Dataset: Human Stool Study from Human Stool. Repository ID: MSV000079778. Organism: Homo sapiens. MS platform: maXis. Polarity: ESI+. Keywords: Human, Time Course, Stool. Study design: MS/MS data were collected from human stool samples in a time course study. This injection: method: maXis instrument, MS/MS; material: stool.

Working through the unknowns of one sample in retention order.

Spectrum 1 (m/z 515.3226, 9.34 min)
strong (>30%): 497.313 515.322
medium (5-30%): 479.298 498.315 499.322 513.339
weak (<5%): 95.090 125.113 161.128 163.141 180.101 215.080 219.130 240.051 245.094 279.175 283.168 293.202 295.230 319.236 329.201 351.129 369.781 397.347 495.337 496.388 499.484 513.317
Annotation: Neutral losses: H2O to 497.313, 2 H2O to 479.298.

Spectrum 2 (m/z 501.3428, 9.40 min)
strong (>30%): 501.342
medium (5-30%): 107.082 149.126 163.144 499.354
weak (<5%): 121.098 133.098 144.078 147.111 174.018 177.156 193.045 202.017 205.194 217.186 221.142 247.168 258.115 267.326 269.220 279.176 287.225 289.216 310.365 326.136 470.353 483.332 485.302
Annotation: Neutral losses: H2O to 483.332. Small ions: 147.111 C6H15N2O2+.

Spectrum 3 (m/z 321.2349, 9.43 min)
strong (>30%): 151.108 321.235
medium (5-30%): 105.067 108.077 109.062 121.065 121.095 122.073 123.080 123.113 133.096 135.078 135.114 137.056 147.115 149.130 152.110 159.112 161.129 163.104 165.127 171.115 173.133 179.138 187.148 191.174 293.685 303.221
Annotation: Small ions: 133.096 C5H13N2O2+. Candidate ion formulas, none certain: C15H33N2O5+ (score 0.43, explains 75%).

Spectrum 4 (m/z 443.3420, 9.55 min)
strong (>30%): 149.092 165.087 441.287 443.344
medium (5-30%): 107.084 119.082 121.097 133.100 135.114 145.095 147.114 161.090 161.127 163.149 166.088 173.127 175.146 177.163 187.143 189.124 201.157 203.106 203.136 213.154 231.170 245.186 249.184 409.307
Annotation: Small ions: 163.149 C12H19+, 161.090 C6H13N2O3+.

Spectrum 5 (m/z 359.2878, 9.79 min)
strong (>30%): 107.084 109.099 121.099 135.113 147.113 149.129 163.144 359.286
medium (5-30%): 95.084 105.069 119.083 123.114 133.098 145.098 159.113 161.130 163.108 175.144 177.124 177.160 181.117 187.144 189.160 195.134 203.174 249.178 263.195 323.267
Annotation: Neutral losses: 2 H2O to 323.267. Candidate ion formulas, none certain: C19H39N2O4+ (score 0.26, explains 87%).

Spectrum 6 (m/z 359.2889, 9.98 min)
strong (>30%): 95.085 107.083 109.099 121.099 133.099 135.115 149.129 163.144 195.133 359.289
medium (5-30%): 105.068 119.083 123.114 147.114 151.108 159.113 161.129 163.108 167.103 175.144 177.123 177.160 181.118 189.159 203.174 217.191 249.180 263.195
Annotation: No confident match or formula.

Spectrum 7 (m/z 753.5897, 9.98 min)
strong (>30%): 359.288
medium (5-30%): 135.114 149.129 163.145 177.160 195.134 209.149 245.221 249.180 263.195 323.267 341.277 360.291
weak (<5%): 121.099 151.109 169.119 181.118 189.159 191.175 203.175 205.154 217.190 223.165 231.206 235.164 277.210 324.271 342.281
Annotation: Candidate ion formulas, none certain: C43H82N2O6P+ (score 0.09, explains 97%).

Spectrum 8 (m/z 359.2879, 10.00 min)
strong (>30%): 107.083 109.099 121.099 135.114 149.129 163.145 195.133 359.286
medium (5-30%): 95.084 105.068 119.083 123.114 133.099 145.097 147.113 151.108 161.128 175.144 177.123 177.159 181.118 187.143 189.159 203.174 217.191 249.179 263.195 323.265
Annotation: Neutral losses: 2 H2O to 323.265. Candidate ion formulas, none certain: C19H39N2O4+ (score 0.85, explains 94%). Top candidate: [M+H]+ of C19H38N2O4. Assuming C19H39N2O4+: fragment formulas: 263.195 C12H27N2O4+, 249.179 C11H25N2O4+, 217.191 C11H25N2O2+, 203.174 C10H23N2O2+, 195.133 C7H19N2O4+, 189.159 C9H21N2O2+, 187.143 C9H19N2O2+, 181.118 C6H17N2O4+, 177.159 C8H21N2O2+, 177.123 C7H17N2O3+, 175.144 C8H19N2O2+, 163.145 C7H19N2O2+, 161.128 C7H17N2O2+, 151.108 C5H15N2O3+, 149.129 C6H17N2O2+, 147.113 C6H15N2O2+, 145.097 C6H13N2O2+, 135.114 C5H15N2O2+, 133.099 C5H13N2O2+, 121.099 C4H13N2O2+, 119.083 C4H11N2O2+, 107.083 C3H11N2O2+, 105.068 C8H9+, 95.084 C7H11+.

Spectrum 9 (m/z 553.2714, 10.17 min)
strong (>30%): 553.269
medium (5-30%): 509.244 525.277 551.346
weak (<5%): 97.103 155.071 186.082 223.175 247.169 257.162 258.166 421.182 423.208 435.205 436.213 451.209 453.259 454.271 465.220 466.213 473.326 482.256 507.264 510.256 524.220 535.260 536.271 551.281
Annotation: Neutral losses: H2O to 535.260, CO to 525.277, CH2O2 to 507.264. Small ions: 97.103 C7H13+.

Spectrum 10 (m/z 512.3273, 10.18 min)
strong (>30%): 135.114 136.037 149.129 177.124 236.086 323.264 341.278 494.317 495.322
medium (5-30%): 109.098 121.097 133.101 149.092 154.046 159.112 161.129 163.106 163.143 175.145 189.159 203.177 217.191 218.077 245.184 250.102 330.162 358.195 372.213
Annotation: Neutral losses: H2O to 494.317. Small ions: 163.106 C6H15N2O3+.

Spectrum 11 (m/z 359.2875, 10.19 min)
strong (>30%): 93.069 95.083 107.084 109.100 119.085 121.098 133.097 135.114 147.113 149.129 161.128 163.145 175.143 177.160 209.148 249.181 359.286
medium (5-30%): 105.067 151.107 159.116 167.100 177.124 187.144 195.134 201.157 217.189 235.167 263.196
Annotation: Candidate ion formulas, none certain: C19H39N2O4+ (score 0.80, explains 95%). Top candidate: [M+H]+ of C19H38N2O4. Assuming C19H39N2O4+: assigned ions: 263.196 C12H27N2O4+, 249.181 C11H25N2O4+, 235.167 C10H23N2O4+, 217.189 C11H25N2O2+, 209.148 C8H21N2O4+, 195.134 C7H19N2O4+, 187.144 C9H19N2O2+, 177.160 C8H21N2O2+, 177.124 C7H17N2O3+, 175.143 C8H19N2O2+, 163.145 C7H19N2O2+, 161.128 C7H17N2O2+, 159.116 C12H15+, 151.107 C5H15N2O3+, 149.129 C6H17N2O2+, 147.113 C6H15N2O2+, 135.114 C5H15N2O2+, 133.097 C5H13N2O2+, 121.098 C4H13N2O2+, 119.085 C9H11+, 109.100 C8H13+, 107.084 C8H11+, 105.067 C3H9N2O2+, 93.069 C7H9+.

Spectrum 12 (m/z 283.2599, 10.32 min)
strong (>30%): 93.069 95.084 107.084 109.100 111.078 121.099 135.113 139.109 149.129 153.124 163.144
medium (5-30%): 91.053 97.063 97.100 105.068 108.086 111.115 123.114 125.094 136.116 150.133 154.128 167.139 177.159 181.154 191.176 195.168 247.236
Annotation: The ion is C18H35O2+. Another ion of the same compound would help confirm this. Some main peaks are unassigned, so the spectrum may be mixed.

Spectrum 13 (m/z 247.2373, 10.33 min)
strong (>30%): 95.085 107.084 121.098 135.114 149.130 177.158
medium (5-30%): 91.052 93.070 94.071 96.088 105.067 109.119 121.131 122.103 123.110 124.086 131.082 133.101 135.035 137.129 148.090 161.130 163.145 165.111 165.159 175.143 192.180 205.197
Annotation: Ion formula probably C16H32Na+. A better scan would help confirm this.

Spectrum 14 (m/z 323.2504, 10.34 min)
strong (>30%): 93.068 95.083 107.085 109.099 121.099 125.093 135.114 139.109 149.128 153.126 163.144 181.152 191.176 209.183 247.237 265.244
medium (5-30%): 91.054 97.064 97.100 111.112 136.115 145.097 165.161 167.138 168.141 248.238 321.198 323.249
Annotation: Small ions: 97.100 C7H13+.

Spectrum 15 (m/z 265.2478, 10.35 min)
strong (>30%): 93.068 95.084 97.062 [C4H10NaO+] 107.083 109.099 121.100 135.113 149.128 163.146 177.159 247.236 265.247 [C16H34NaO+ (precursor)]
medium (5-30%): 91.052 97.099 108.088 111.077 [C5H12NaO+] 122.103 123.115 125.093 [C6H14NaO+] 136.121 139.109 [C7H16NaO+] 151.146 153.126 [C8H18NaO+] 165.157 191.176 195.169 206.191 248.231
Annotation: Ion formula probably C16H34NaO+. Another ion of the same compound would help confirm this. (p = 0.77)

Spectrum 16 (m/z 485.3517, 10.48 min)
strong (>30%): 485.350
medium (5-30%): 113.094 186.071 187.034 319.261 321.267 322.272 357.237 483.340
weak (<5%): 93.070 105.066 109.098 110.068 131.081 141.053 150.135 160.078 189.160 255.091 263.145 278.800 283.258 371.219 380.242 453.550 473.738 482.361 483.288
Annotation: Unknown.

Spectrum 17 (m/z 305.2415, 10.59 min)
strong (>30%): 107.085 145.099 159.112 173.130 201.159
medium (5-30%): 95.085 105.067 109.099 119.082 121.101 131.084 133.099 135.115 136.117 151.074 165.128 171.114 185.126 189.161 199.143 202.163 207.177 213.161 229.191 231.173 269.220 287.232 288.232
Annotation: Neutral losses: H2O to 287.232, 2 H2O to 269.220. Candidate ion formulas, none certain: C15H33N2O4+ (score 0.65, explains 76%). Top candidate: [M+H]+ of C15H32N2O4. Assuming C15H33N2O4+: main product ions: 287.232 C15H31N2O3+, 269.220 C15H29N2O2+, 231.173 C11H23N2O3+, 229.191 C12H25N2O2+, 201.159 C10H21N2O2+, 189.161 C9H21N2O2+, 173.130 C8H17N2O2+, 165.128 C11H17O+, 159.112 C7H15N2O2+, 151.074 C9H11O2+, 145.099 C11H13+, 135.115 C10H15+, 133.099 C5H13N2O2+, 121.101 C9H13+, 119.082 C4H11N2O2+, 107.085 C8H11+, 105.067 C3H9N2O2+, 95.085 C7H11+.

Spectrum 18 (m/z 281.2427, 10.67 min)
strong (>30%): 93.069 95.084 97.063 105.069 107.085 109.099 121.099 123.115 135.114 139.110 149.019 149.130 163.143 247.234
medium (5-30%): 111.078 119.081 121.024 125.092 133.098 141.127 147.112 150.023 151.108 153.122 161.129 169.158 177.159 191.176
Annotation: Not annotated.

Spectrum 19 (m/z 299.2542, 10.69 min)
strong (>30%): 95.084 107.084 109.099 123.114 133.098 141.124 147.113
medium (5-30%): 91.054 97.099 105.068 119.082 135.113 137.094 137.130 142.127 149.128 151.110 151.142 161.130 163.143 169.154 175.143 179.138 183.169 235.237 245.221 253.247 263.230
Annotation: Ion formula probably C18H35O3+. A better scan would help confirm this. Some main peaks are unassigned, so the spectrum may be mixed.
